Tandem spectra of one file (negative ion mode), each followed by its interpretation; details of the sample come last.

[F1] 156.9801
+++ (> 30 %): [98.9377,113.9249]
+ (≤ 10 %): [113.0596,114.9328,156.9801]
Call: Reads as inorganic or metal-containing ion. Confidence 0.80. Retention time: 16.1 min. Collision energy 21.5.

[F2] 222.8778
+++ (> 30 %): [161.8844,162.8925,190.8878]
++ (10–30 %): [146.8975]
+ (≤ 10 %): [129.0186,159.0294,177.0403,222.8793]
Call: Reads as inorganic or metal-containing ion. Confidence 0.80. Retention time: 16.1 min. Collision energy 21.5.

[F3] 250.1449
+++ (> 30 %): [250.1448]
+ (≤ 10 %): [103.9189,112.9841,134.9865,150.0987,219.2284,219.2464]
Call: Reads as inorganic or metal-containing ion. A better scan would help confirm this. Confidence 0.78. Retention time: 16.1 min. Collision energy 21.5.

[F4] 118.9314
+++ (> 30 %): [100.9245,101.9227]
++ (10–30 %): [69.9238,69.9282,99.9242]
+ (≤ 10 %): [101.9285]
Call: Reads as inorganic or metal-containing ion. Confidence 0.80. The spectrum may be mixed. Retention time: 16.1 min. Collision energy 21.5.

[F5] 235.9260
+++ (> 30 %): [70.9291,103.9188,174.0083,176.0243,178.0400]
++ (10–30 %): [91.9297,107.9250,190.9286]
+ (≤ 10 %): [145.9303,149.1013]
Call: Reads as inorganic or metal-containing ion. A better scan would help confirm this. Confidence 0.78. Retention time: 16.1 min. Collision energy 21.5.

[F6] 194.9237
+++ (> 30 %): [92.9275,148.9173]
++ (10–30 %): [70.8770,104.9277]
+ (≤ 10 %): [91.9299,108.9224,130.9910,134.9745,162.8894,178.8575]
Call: Reads as inorganic or metal-containing ion. Confidence 0.80. Retention time: 16.1 min. Collision energy 21.5.

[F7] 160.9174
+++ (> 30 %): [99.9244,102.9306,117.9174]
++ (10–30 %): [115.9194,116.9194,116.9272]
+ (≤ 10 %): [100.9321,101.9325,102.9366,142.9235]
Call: Reads as inorganic or metal-containing ion. Confidence 0.80. The spectrum may be mixed. Retention time: 16.1 min. Collision energy 21.5.

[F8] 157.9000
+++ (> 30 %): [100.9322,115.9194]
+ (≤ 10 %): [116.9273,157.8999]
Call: Reads as inorganic or metal-containing ion. Confidence 0.80. Retention time: 16.1 min. Collision energy 21.5.

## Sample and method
Sample origin: Solanum lycopersicum
MS platform: Thermo Q Exactive Plus Orbitrap
Study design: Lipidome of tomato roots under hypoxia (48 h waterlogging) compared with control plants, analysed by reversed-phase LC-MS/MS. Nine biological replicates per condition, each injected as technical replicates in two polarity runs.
Strain: Moneymaker
Extract: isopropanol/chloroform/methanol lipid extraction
Method: C30 reversed phase, negative mode
Material: roots
Treatment: control (no waterlogging)
Study: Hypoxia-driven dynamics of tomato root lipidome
